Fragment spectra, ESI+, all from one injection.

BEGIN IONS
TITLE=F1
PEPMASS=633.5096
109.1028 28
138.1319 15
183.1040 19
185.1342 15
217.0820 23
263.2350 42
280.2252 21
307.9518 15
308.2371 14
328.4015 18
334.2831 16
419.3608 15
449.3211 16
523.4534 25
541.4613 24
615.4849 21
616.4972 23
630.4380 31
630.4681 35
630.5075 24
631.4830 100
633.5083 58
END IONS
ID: Ion formula probably C39H69O6+. A better scan would help confirm this. Some main peaks are unassigned, so the spectrum may be mixed. Retention time: 12.2 min.

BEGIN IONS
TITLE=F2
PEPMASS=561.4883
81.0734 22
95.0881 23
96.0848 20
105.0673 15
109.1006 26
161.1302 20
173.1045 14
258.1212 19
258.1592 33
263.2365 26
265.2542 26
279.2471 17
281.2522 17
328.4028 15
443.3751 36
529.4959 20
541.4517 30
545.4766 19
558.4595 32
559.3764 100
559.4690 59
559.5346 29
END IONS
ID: Ion formula probably C36H65O4+. A better scan would help confirm this. Some main peaks are unassigned, so the spectrum may be mixed. Retention time: 12.6 min.

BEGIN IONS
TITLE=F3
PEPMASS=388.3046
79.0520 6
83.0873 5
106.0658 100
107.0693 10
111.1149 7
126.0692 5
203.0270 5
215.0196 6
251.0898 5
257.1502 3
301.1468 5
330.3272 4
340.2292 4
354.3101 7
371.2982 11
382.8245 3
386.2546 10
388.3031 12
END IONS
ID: Formula candidates: C21H42NO5+ (score 0.09, explains 27%). Fragments with one fitting formula: 106.0658 C7H8N+. Retention time: 12.7 min.

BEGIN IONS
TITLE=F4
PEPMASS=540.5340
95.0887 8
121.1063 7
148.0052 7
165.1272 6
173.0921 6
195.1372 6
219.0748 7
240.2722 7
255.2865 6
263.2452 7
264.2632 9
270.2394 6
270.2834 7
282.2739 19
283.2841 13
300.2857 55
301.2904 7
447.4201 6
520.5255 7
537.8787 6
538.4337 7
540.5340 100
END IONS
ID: Ion formula probably C34H70NO3+. Retention time: 12.8 min.

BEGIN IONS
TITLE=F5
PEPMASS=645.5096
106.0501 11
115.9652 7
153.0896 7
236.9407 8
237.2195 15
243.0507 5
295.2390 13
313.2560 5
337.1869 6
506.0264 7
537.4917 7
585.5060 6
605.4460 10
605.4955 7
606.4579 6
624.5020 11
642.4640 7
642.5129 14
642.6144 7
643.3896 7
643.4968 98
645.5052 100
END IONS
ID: Ion formula probably C40H69O6+. A better scan would help confirm this. Retention time: 12.8 min.

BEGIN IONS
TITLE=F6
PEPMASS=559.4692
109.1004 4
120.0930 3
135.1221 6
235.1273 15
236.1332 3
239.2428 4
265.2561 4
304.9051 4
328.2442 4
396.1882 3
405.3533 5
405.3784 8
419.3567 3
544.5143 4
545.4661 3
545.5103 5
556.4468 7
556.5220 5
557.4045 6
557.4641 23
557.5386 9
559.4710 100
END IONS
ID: Ion formula probably C36H63O4+. A better scan would help confirm this. Retention time: 13.0 min.

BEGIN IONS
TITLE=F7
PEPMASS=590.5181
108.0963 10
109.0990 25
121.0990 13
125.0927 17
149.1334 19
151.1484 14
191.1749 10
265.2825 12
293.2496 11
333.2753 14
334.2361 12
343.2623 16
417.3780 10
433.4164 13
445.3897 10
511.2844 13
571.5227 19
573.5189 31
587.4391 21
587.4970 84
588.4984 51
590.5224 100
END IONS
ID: Fragments with one fitting formula: 151.1484 C11H19+. Retention time: 13.2 min.

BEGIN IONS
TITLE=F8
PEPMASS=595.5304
127.1462 11
142.9371 14
143.0893 11
251.2375 11 C17H31O+
265.2510 11 C18H33O+
310.3141 20
313.2741 100 C19H37O3+
314.2759 26
327.3436 11
339.2868 88 C21H39O3+
340.2939 24
511.2953 18
528.4873 14 C36H64O2+•
538.5921 13
574.5311 13
577.5202 64 C37H69O4+ (H2O lost)
578.5372 32
592.4792 11
593.4727 17
593.4908 17
593.6101 11
595.5265 44 C37H71O5+ (precursor)
END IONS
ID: Ion C37H71O5+, likely [M+H]+ of C37H70O5; structure open. Class: Glycerolipids. Estimated probability 0.87. Retention time: 13.4 min.

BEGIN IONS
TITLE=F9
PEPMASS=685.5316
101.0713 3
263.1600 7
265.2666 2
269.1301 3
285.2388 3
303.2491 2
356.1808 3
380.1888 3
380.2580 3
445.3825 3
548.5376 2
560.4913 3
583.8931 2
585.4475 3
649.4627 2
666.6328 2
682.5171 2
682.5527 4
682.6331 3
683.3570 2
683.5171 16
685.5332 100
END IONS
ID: Fragments with one fitting formula: 101.0713 C4H9N2O+. Retention time: 13.7 min.

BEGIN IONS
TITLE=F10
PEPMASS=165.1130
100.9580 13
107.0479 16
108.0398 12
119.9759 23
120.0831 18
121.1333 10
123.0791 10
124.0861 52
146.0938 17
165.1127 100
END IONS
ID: Ion formula probably C8H13N4+. Retention time: 14.2 min.

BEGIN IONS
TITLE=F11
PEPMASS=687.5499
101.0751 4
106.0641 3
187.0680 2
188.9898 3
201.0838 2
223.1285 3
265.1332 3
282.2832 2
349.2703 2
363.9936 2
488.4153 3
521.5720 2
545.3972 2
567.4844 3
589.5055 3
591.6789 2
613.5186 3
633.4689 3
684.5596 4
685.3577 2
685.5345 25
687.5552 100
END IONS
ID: Fragments with one fitting formula: 106.0641 C7H8N+. Retention time: 14.2 min.

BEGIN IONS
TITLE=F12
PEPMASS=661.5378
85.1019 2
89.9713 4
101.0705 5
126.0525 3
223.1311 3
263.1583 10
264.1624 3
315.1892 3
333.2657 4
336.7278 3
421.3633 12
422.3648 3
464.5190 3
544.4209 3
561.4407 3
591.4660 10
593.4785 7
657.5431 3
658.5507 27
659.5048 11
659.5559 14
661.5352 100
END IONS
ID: Neutral losses: C5H8 to 593.4785. Fragments with one fitting formula: 101.0705 C4H9N2O+, 85.1019 C6H13+. Retention time: 14.3 min.

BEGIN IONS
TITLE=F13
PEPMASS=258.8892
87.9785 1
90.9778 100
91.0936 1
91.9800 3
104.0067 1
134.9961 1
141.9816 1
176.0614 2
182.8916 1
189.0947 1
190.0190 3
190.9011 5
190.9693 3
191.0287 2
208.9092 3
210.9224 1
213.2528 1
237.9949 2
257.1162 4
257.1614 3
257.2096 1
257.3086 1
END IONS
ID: Reads as inorganic or metal-containing ion. Estimated probability 0.80. Retention time: 14.4 min.

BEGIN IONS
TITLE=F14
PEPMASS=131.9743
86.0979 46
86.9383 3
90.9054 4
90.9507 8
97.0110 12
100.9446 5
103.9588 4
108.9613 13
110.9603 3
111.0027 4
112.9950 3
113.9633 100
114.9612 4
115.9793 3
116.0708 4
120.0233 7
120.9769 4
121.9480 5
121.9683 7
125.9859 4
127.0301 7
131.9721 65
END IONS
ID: Reads as inorganic or metal-containing ion. Estimated probability 0.80. Retention time: 14.8 min.

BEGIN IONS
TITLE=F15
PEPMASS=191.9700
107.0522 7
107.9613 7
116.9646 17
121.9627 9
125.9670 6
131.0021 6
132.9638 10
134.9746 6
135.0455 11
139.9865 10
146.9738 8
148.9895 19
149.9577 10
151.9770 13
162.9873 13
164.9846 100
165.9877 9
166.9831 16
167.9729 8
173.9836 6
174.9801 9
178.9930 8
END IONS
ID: Reads as inorganic or metal-containing ion. A better scan would help confirm this. Estimated probability 0.74. Retention time: 15.0 min.

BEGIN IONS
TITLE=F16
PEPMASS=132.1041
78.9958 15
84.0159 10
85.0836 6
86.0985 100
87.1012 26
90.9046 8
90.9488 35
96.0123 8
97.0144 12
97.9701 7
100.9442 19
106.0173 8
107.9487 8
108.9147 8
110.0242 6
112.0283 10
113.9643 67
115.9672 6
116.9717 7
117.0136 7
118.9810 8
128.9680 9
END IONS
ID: Neutral losses: CH2O2 to 86.0985. Retention time: 15.0 min.

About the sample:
Species: Mus musculus
Acquired on: maXis
Antibiotics: none
Strain: FVB
Health: NASH driven HCC, TGFbrko
Treatment: high-fat diet
Method: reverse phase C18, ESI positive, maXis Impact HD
Time: 5 months
Extract: ethanol-water (9:1)
Material: feces
Project: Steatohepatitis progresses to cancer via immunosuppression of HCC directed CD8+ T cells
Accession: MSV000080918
